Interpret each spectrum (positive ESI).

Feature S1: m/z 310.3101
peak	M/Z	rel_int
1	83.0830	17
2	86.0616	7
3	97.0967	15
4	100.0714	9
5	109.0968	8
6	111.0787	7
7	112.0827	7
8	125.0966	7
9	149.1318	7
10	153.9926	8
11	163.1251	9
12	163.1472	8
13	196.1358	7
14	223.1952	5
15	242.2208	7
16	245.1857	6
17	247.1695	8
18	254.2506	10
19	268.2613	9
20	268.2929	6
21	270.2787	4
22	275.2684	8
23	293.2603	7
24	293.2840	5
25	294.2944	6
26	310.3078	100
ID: Ion formula probably C20H40NO+. Eluted at 10.6 min.

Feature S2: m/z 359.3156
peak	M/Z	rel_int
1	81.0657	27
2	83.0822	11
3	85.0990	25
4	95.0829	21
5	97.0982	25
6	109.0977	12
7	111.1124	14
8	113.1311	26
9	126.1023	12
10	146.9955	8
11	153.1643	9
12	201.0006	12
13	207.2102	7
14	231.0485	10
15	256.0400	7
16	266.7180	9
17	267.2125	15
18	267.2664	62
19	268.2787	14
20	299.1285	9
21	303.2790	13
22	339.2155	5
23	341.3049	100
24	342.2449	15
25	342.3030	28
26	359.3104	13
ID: Probably MG 18:0, C21H42O4, as [M+H]+. Much of the strong signal is not assigned to this ion. Eluted at 10.6 min.

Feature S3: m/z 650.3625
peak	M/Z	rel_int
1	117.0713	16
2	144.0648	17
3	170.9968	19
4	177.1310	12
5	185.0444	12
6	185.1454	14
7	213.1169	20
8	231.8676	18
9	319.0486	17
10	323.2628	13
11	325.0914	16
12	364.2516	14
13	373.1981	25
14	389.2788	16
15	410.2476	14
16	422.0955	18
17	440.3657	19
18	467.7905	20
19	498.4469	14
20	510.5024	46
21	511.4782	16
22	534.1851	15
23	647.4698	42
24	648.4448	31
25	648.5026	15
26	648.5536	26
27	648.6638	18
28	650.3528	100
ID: Small ions: 144.0648 C6H10NO3+. Eluted at 10.6 min.

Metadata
Species: Mus musculus
MS platform: maXis
Preparation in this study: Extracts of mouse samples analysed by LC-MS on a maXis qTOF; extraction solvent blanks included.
Sample: model: MUP-uPA; genotype: Iga knockout
Dataset: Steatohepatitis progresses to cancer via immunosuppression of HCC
Keywords: HCC, NAFLD, NASH
